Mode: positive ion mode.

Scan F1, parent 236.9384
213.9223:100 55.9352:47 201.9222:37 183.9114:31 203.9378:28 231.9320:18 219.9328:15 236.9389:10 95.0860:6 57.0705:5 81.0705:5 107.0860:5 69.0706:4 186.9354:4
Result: Likely inorganic or metal-containing ion. (p = 0.80). RT = 17.5 min

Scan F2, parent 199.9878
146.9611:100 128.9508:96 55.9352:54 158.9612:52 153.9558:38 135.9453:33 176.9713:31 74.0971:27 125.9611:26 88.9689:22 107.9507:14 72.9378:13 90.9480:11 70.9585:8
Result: Likely inorganic or metal-containing ion. (p = 0.80). RT = 17.6 min

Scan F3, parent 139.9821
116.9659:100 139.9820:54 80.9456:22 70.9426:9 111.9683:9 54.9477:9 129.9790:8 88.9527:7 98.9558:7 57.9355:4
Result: Likely inorganic or metal-containing ion. (p = 0.80). RT = 17.6 min

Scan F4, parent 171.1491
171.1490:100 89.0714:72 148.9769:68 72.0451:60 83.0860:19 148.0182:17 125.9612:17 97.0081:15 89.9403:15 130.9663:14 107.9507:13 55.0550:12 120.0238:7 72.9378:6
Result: [M+H]+ of C9H18N2O; a weak lead is 3-Cyclohexyl-1,1-dimethylurea, CN(C)C(=O)NC1CCCCC1 or something close to it. (p = 0.58). RT = 17.6 min.
Possible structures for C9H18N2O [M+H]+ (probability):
  3-Cyclohexyl-1,1-dimethylurea, CN(C)C(=O)NC1CCCCC1 0.28
  not listed 0.72
Annotated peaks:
  55.0550 C4H7+
  72.0451 C3H6NO+
  83.0860 C6H11+
  89.0714 C3H9N2O+
  171.1490 C9H19N2O+ (precursor)

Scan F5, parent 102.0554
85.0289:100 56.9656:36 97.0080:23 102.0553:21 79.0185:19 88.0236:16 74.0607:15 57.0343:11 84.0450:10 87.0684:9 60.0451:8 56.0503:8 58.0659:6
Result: Likely formula C4H7NO2 ([M+H]+, ion C4H8NO2+). (p = 0.74). RT = 17.6 min.
Possible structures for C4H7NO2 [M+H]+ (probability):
  Acetoacetamide, CC(=O)CC(N)=O 0.17
  not listed 0.83
Annotated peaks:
  56.0503 C3H6N+
  57.0343 C3H5O+
  58.0659 C3H8N+
  60.0451 C2H6NO+
  74.0607 C3H8NO+
  84.0450 C4H6NO+
  85.0289 C4H5O2+
  102.0553 C4H8NO2+ (precursor)

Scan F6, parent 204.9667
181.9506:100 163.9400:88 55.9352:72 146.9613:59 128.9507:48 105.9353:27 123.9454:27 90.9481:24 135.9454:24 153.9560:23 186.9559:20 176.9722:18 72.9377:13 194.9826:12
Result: Likely inorganic or metal-containing ion. (p = 0.80). RT = 17.6 min

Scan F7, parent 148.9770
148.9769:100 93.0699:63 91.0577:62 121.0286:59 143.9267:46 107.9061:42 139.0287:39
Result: Likely inorganic or metal-containing ion. This scan alone may not settle the call. (p = 0.72). RT = 17.6 min

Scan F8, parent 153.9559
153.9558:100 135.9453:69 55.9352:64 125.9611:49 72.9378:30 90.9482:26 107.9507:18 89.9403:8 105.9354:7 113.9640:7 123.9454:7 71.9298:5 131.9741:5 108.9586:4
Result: Likely inorganic or metal-containing ion. (p = 0.80). RT = 17.6 min

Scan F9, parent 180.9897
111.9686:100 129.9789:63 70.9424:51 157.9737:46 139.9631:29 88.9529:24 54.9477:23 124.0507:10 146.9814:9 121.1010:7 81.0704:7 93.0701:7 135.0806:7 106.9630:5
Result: Likely inorganic or metal-containing ion. (p = 0.80). RT = 17.6 min

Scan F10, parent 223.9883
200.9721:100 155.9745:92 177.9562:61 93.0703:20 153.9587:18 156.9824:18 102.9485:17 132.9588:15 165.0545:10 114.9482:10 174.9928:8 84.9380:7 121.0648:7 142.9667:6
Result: Likely inorganic or metal-containing ion. (p = 0.80). RT = 17.6 min

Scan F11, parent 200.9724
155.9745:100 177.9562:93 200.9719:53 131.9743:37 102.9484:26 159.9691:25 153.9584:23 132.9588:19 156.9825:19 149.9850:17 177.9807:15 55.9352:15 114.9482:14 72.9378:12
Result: Likely inorganic or metal-containing ion. (p = 0.80). RT = 17.6 min

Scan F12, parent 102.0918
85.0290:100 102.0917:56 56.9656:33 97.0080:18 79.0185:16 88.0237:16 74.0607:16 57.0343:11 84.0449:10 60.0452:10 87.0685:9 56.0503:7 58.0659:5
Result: Tentative composition C5H12NO+. Much of the strong signal is not assigned to this ion. RT = 17.6 min

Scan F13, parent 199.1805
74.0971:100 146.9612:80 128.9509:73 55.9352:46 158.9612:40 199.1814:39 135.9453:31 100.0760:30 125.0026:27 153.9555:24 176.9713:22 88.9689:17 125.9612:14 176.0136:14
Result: Tentative composition C11H23N2O+. This spectrum alone may not be enough to confirm it. Much of the strong signal is not assigned to this ion. RT = 17.6 min

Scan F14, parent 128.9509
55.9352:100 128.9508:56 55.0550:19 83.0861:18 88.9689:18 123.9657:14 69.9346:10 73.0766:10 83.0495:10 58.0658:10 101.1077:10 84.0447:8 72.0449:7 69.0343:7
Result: Likely inorganic or metal-containing ion. This scan alone may not settle the call. (p = 0.78). RT = 17.6 min

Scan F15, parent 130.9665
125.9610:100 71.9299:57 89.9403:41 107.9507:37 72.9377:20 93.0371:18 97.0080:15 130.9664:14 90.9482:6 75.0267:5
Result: Likely inorganic or metal-containing ion. (p = 0.80). RT = 17.6 min

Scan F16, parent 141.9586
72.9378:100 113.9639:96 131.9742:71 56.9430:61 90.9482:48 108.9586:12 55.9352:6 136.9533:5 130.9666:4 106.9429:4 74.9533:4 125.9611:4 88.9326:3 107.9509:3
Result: Likely inorganic or metal-containing ion. (p = 0.80). RT = 17.6 min

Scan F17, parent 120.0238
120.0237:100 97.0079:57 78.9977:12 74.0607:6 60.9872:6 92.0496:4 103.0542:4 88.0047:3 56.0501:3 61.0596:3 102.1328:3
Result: Unknown. RT = 17.6 min

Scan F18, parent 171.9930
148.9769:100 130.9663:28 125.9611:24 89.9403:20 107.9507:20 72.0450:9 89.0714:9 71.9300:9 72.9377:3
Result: Likely inorganic or metal-containing ion. (p = 0.80). RT = 17.6 min

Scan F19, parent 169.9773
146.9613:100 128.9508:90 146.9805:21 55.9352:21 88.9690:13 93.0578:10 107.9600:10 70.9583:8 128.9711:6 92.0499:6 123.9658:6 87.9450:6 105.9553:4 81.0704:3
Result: Likely inorganic or metal-containing ion. (p = 0.80). RT = 17.6 min

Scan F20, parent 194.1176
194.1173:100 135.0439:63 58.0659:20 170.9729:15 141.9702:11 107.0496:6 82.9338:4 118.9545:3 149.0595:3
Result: The ion is C11H16NO2+. This scan alone may not settle the call. (p = 0.97). RT = 17.6 min.
Possible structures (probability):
  4-[2-(methylamino)propyl]benzoic acid, CNC(C)Cc1ccc(C(=O)O)cc1 as [M+H]+ 0.05
  3,4-Methylenedioxy-N-methylamphetamine (MDMA), CNC(C)Cc1ccc2c(c1)OCO2 as [M+H]+ 0.05
  (4-carboxyphenyl)methyl-trimethylazanium, C[N+](C)(C)Cc1ccc(C(=O)O)cc1 as [M]+ 0.05
  not listed 0.85
Annotated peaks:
  58.0659 C3H8N+
  107.0496 C7H7O+
  135.0439 C8H7O2+
  149.0595 C9H9O2+
  194.1173 C11H16NO2+ (precursor)

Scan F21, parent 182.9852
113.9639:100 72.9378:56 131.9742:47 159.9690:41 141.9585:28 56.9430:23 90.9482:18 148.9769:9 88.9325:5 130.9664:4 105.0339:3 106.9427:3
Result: Likely inorganic or metal-containing ion. (p = 0.80). RT = 17.6 min

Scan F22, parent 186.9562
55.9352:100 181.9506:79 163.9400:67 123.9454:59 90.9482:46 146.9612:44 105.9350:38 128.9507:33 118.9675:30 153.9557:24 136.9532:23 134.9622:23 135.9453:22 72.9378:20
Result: Likely inorganic or metal-containing ion. (p = 0.80). RT = 17.6 min

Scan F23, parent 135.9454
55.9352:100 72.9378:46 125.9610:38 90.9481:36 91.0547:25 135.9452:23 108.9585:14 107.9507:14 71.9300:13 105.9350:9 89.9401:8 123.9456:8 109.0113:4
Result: Likely inorganic or metal-containing ion. (p = 0.80). RT = 17.6 min

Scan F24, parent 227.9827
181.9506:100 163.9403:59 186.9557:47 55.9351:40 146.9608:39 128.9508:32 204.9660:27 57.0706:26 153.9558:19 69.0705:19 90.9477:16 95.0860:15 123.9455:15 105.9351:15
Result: Likely inorganic or metal-containing ion. (p = 0.80). RT = 17.6 min

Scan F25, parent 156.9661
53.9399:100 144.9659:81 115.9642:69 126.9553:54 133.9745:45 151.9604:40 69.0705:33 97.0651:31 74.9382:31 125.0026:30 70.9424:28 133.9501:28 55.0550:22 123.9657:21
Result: Likely inorganic or metal-containing ion. (p = 0.80). RT = 17.7 min

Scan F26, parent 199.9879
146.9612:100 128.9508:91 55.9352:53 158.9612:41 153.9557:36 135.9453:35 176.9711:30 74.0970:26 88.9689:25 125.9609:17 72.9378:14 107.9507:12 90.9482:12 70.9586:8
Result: Likely inorganic or metal-containing ion. (p = 0.80). RT = 17.7 min

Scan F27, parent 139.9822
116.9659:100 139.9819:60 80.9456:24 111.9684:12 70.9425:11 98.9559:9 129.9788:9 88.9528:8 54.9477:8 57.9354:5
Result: Likely inorganic or metal-containing ion. (p = 0.80). RT = 17.7 min

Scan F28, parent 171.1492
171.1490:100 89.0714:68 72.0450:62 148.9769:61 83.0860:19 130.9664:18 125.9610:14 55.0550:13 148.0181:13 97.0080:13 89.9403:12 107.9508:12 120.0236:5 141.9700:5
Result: [M+H]+ of C9H18N2O; a weak lead is 3-Cyclohexyl-1,1-dimethylurea, CN(C)C(=O)NC1CCCCC1 or something close to it. (p = 0.58). RT = 17.7 min.
Possible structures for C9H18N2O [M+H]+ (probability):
  3-Cyclohexyl-1,1-dimethylurea, CN(C)C(=O)NC1CCCCC1 0.28
  not listed 0.72
Annotated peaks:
  55.0550 C4H7+
  72.0450 C3H6NO+
  83.0860 C6H11+
  89.0714 C3H9N2O+
  171.1490 C9H19N2O+ (precursor)

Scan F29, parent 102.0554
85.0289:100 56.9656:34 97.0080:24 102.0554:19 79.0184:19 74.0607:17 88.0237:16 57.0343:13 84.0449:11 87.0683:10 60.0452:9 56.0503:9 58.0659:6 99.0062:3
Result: Likely formula C4H7NO2 ([M+H]+, ion C4H8NO2+). (p = 0.74). RT = 17.7 min.
Possible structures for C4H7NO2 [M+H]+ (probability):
  Acetoacetamide, CC(=O)CC(N)=O 0.17
  not listed 0.83
Annotated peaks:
  56.0503 C3H6N+
  57.0343 C3H5O+
  58.0659 C3H8N+
  60.0452 C2H6NO+
  74.0607 C3H8NO+
  84.0449 C4H6NO+
  85.0289 C4H5O2+
  102.0554 C4H8NO2+ (precursor)

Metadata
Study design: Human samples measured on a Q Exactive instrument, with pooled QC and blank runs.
Run type: pooled QC
Method: Q Exactive
Dataset: data grenoble-08-06-2020-blabla
Repository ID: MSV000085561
